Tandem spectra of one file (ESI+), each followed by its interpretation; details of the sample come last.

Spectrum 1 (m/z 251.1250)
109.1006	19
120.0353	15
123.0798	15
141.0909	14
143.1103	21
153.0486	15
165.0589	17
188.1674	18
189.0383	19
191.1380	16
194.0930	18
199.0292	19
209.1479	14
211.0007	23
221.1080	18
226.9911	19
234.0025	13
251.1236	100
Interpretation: Ion formula probably C12H20NaO4+. A better scan would help confirm this. Some main peaks are unassigned, so the spectrum may be mixed. RT 54 s.

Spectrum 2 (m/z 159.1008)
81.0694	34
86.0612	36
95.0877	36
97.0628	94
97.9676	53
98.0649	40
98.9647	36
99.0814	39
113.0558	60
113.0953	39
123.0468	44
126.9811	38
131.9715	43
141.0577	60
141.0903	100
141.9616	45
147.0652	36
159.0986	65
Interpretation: Neutral losses: H2O to 141.0903, CH2O2 to 113.0953. Fragments with one fitting formula: 99.0814 C6H11O+, 81.0694 C6H9+. RT 55 s.

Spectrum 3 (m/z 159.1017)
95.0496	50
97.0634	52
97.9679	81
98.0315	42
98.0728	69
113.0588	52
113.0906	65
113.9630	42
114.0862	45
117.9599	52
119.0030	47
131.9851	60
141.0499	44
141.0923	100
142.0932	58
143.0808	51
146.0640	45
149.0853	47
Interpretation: The ion is C8H15O3+. Some main peaks are unassigned, so the spectrum may be mixed. RT 55 s.

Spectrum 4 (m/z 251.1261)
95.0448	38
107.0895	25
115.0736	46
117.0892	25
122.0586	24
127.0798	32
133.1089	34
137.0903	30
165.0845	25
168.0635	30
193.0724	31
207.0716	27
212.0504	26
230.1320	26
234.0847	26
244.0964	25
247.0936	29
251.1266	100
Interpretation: Ion formula probably C12H20NaO4+. A better scan would help confirm this. Some main peaks are unassigned, so the spectrum may be mixed. RT 56 s.

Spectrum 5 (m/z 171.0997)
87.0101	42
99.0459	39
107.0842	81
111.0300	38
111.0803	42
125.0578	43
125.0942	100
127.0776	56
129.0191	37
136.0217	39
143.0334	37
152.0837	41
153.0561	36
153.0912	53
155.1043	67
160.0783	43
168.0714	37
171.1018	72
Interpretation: Neutral losses: CH2O2 to 125.0942, C2H6O to 125.0578, CH2O2 + H2O to 107.0842. RT 58 s.

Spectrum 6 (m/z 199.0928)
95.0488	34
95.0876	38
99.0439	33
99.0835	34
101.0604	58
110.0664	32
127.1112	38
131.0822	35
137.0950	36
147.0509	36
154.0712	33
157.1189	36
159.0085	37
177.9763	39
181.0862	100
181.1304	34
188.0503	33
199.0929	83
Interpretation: Ion formula probably C8H16NaO4+. Another ion of the same compound would help confirm this. Some main peaks are unassigned, so the spectrum may be mixed. RT 58 s.

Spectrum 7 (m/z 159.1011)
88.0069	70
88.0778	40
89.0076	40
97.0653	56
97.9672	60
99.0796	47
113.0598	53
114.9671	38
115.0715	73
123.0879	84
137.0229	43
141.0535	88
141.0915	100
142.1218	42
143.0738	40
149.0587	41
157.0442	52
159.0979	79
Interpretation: Neutral losses: H2O to 141.0915, C2H6O to 113.0598, C2H4O2 to 99.0796. Fragments with one fitting formula: 141.0915 C8H13O2+, 97.0653 C6H9O+. RT 58 s.

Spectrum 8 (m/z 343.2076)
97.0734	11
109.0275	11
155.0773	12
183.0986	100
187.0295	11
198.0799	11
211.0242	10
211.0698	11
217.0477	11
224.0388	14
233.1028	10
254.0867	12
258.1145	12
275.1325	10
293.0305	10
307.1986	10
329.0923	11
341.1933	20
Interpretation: Ion formula probably C16H32NaO6+. A better scan would help confirm this. RT 60 s.

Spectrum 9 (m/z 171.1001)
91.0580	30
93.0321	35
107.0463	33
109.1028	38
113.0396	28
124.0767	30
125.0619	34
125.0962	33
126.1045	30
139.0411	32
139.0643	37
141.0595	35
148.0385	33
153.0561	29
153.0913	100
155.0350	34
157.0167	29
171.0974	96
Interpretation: Fragments with one fitting formula: 124.0767 C7H10NO+. RT 61 s.

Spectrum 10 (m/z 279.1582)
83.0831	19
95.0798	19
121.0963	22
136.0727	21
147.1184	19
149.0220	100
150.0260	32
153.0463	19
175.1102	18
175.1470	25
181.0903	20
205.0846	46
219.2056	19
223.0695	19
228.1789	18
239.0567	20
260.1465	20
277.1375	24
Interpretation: The ion is C16H23O4+. A better scan would help confirm this. Some main peaks are unassigned, so the spectrum may be mixed. RT 62 s.

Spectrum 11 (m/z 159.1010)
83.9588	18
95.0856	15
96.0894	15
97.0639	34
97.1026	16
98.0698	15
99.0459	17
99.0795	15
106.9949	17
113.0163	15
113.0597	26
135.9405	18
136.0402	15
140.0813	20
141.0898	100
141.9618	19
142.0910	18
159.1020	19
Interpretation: Ion formula probably C8H15O3+. RT 64 s.

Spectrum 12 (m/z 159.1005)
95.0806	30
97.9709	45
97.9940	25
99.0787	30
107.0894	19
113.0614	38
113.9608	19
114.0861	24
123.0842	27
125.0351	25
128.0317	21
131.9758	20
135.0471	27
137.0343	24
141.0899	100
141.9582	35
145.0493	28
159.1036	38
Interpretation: Neutral losses: H2O to 141.0899, C2H4O2 to 99.0787. RT 65 s.

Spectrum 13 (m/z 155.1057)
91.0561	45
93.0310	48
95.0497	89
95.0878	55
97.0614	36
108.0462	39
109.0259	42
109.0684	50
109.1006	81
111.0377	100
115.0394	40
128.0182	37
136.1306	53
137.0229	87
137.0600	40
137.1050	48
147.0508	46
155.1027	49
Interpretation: The ion is C9H15O2+. A better scan would help confirm this. Some main peaks are unassigned, so the spectrum may be mixed. RT 66 s.

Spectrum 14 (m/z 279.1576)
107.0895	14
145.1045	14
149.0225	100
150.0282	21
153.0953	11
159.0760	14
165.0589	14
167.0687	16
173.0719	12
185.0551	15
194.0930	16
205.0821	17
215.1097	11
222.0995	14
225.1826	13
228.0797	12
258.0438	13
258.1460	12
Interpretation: The ion is C16H23O4+. A better scan would help confirm this. Some main peaks are unassigned, so the spectrum may be mixed. RT 66 s.

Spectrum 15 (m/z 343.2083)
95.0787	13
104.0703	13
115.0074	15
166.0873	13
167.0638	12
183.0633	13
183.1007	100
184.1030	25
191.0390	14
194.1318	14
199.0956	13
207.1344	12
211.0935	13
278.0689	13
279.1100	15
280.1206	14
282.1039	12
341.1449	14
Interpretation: Ion formula probably C16H32NaO6+. A better scan would help confirm this. Some main peaks are unassigned, so the spectrum may be mixed. RT 67 s.

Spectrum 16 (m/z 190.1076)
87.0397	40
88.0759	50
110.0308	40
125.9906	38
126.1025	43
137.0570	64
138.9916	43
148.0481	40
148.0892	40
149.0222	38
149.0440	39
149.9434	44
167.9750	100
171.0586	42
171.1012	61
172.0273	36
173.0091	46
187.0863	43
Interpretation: Ion formula probably C8H16NO4+. Some main peaks are unassigned, so the spectrum may be mixed. RT 68 s.

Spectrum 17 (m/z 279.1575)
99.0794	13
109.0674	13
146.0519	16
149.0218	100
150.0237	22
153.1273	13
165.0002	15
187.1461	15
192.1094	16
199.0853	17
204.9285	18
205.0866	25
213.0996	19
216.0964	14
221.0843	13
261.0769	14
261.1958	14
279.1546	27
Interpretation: Ion formula probably C14H24NaO4+. Some main peaks are unassigned, so the spectrum may be mixed. RT 69 s.

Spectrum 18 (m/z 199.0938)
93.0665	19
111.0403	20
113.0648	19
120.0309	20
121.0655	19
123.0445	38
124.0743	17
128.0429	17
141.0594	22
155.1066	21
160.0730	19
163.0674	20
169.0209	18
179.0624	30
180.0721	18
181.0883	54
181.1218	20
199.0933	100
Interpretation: Fragments with one fitting formula: 123.0445 C7H7O2+. RT 71 s.

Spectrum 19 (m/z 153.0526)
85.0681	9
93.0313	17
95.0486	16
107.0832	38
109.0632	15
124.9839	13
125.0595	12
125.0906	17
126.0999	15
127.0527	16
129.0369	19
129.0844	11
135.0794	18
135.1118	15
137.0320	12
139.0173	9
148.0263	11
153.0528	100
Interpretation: Neutral losses: CO2 to 109.0632, C2H4O2 to 93.0313. RT 71 s.

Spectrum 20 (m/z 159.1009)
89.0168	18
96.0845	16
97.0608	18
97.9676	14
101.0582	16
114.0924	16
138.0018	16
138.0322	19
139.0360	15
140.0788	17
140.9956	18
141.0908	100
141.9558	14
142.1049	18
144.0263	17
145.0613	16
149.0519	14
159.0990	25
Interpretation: Ion formula probably C8H15O3+. Some main peaks are unassigned, so the spectrum may be mixed. RT 71 s.

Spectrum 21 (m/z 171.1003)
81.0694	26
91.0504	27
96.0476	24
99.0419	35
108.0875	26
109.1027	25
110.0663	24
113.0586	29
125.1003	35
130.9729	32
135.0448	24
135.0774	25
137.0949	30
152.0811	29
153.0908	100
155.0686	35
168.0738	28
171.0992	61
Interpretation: Fragments with one fitting formula: 81.0694 C6H9+. RT 72 s.

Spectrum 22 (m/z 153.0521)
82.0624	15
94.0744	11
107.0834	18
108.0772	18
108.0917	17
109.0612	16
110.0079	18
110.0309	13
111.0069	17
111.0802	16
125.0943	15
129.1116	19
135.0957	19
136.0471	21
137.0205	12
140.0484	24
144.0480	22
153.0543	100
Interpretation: Neutral losses: CO2 to 109.0612. Fragments with one fitting formula: 111.0069 C5H3O3+. RT 73 s.

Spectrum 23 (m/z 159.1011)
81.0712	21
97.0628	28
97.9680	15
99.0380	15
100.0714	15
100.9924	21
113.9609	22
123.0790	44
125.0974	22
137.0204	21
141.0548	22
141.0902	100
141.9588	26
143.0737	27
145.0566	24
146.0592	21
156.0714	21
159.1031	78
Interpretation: Neutral losses: H2O to 141.0902, 2 H2O to 123.0790. RT 73 s.

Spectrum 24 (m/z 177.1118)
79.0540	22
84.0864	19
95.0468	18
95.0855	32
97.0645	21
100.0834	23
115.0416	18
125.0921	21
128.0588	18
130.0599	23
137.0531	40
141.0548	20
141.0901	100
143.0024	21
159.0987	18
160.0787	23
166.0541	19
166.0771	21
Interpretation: Ion formula probably C8H17O4+. Some main peaks are unassigned, so the spectrum may be mixed. RT 74 s.

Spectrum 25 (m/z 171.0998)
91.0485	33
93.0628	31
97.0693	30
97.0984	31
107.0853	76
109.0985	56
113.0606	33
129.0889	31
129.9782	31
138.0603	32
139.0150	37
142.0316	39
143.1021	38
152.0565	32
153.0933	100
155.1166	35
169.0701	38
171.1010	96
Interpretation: Neutral losses: C2H2O to 129.0889, C2H2O3 to 97.0984. Fragments with one fitting formula: 113.0606 C6H9O2+, 107.0853 C8H11+. RT 75 s.

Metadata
Listed for the study as a whole: Homo sapiens, environmental samples
Mass spectrometer: maXis
Preparation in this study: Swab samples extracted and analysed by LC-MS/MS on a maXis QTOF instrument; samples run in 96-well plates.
Sample: material: house floor surface
Data set: Amazon skin and environmental samples
Keywords: Amazon, skin, environment
MassIVE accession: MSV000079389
